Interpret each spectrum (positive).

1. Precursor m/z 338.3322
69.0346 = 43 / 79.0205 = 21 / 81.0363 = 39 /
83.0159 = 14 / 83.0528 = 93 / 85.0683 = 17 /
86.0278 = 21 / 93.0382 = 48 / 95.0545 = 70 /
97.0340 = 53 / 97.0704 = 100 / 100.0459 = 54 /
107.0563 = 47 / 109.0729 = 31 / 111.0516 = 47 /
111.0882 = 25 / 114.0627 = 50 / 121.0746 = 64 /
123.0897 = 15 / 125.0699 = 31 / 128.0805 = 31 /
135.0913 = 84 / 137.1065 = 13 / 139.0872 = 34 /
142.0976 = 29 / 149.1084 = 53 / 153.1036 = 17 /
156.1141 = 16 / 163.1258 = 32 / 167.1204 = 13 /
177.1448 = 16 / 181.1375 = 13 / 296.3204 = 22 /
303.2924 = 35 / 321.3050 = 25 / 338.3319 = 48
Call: Precursor loses NH3 to 321.3050, C2H2O to 296.3204. Low-mass fragments fit 135.0913 C8H11N2+. Elutes at 6.9 min.

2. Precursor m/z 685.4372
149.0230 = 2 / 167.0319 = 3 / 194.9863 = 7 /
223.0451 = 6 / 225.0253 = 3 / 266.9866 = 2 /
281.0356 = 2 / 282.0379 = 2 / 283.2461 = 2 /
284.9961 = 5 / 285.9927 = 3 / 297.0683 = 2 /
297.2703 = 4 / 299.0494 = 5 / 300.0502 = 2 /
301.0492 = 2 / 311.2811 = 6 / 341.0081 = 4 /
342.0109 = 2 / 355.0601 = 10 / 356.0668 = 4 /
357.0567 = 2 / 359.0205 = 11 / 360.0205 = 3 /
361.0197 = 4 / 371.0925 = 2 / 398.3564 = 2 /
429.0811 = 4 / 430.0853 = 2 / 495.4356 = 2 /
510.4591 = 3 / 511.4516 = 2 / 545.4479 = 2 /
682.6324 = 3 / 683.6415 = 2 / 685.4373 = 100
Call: Composition C42H63NaO4P+; not identified further. Another ion of the same compound would help confirm this. Elutes at 6.9 min.

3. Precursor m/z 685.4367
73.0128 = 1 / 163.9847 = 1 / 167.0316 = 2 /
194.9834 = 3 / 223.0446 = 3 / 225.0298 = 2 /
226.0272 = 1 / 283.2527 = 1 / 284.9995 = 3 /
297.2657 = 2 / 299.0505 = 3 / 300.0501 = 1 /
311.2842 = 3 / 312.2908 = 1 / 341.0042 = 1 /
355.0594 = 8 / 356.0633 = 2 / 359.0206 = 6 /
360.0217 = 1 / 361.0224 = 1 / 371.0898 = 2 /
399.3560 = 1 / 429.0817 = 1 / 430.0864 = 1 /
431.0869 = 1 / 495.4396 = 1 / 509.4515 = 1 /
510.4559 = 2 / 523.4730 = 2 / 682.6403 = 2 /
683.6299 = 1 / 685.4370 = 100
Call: Composition C42H63NaO4P+; not identified further. Another ion of the same compound would help confirm this. Elutes at 6.9 min.

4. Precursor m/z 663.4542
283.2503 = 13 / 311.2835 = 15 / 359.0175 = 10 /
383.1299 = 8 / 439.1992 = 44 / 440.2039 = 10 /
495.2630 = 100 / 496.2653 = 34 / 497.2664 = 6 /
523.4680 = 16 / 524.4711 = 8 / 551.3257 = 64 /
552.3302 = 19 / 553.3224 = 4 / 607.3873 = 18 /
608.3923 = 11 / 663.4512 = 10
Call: Composition C42H64O4P+; not identified further. This scan alone may not settle the call. Elutes at 7.0 min.

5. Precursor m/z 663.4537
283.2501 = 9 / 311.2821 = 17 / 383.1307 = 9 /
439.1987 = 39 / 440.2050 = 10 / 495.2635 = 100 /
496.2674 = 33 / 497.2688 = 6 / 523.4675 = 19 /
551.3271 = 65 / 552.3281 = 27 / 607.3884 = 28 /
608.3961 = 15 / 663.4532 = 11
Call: [M+H]+ of C42H63O4P, probably Tris(2,4-di-tert-butylphenyl)phosphate, CC(C)(C)c1ccc(OP(=O)(Oc2ccc(C(C)(C)C)cc2C(C)(C)C)Oc2ccc(C(C)(C)C)cc2C(C)(C)C)c(C(C)(C)C)c1. Elutes at 7.0 min.

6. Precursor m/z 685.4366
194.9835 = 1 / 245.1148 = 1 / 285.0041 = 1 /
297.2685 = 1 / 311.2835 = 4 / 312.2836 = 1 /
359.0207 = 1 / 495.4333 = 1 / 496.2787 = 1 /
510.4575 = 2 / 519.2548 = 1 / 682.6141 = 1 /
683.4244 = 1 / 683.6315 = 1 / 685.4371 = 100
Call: Composition C42H63NaO4P+; not identified further. Another ion of the same compound would help confirm this. Elutes at 7.0 min.

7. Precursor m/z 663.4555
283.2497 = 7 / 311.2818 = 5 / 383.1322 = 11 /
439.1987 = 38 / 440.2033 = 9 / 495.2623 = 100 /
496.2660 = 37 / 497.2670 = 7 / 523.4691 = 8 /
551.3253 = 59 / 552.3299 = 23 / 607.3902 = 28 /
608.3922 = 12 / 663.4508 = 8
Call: Composition C42H64O4P+; not identified further. This scan alone may not settle the call. Elutes at 7.0 min.

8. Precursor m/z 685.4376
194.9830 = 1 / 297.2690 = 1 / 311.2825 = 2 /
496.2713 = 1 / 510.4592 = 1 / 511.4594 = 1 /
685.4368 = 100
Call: Best ion formula, uncertain: C37H67O7P2+. This scan alone may not settle the call. Elutes at 7.2 min.

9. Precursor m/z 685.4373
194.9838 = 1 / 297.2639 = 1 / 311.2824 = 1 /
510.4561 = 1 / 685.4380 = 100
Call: Best ion formula, uncertain: C37H67O7P2+. This scan alone may not settle the call. Elutes at 7.2 min.

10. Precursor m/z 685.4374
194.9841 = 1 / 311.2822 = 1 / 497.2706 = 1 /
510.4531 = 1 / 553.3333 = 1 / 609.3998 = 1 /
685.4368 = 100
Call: Best ion formula, uncertain: C37H67O7P2+. This scan alone may not settle the call. Elutes at 7.2 min.

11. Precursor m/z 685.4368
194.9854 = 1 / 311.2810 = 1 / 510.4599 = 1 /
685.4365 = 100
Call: Best ion formula, uncertain: C37H67O7P2+. This scan alone may not settle the call. Elutes at 7.3 min.

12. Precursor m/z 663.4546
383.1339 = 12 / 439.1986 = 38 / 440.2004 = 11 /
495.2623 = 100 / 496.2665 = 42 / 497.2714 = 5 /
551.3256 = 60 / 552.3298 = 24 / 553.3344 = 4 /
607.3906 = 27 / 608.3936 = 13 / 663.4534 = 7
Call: Composition C42H64O4P+; not identified further. This scan alone may not settle the call. Elutes at 7.3 min.

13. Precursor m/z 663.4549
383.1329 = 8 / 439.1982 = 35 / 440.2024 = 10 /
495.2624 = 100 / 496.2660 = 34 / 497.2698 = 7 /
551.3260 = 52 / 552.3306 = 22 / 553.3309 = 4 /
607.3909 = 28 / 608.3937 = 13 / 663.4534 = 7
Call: Composition C42H64O4P+; not identified further. This scan alone may not settle the call. Elutes at 7.3 min.

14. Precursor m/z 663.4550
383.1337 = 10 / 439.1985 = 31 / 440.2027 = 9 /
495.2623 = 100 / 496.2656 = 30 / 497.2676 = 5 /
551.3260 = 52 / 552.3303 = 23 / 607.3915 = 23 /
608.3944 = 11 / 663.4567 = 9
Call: Composition C42H64O4P+; not identified further. This scan alone may not settle the call. Elutes at 7.3 min.

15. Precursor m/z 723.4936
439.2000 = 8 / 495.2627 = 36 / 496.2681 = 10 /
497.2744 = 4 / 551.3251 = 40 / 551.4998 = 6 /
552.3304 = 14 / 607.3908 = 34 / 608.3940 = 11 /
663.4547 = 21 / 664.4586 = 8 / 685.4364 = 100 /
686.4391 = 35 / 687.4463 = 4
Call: Best ion formula, uncertain: C39H73NaO8P+. Another ion of the same compound would help confirm this. Some main peaks are unassigned, so the spectrum may be mixed. Elutes at 7.4 min.

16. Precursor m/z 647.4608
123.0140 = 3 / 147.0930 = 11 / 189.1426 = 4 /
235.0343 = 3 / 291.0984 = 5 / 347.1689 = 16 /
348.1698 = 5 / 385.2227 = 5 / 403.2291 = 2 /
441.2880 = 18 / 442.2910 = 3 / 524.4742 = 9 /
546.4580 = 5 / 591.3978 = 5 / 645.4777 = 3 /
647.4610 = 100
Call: Best ion formula, uncertain: C42H64O3P+. This scan alone may not settle the call. Elutes at 7.4 min.

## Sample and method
Source: Staphylococcus sp.
Instrument: impact HD
Preparation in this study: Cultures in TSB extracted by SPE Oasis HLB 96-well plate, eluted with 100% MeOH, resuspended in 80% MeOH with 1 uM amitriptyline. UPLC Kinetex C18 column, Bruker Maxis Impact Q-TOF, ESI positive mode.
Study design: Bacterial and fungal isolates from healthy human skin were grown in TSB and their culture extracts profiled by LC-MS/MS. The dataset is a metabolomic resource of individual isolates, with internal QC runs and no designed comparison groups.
This injection: extract: SPE HLB, 100% MeOH elution; material: culture extract of skin isolate; setting: human skin isolate; medium: TSB
Data set: Human Skin Microbiome Isolates
